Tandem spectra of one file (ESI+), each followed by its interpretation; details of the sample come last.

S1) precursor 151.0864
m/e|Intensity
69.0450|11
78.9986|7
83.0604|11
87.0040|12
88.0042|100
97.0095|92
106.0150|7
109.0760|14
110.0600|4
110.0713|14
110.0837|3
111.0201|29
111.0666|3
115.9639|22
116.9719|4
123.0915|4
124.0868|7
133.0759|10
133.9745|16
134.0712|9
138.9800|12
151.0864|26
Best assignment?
Tentative composition C8H11N2O+. tR 10.1 min.

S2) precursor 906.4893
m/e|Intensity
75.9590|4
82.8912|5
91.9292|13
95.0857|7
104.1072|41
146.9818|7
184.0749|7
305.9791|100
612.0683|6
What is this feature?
No formula scored well. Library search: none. tR 10.1 min.

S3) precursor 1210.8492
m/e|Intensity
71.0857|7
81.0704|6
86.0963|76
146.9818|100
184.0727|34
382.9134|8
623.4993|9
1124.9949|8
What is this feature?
No formula scored well. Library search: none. tR 10.2 min.

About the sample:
MS platform: Q Exactive
Study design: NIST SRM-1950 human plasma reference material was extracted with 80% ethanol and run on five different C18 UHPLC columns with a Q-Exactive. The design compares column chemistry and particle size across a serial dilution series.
Run type: pooled QC
Method: Kinetex 1.3 um C18
Study: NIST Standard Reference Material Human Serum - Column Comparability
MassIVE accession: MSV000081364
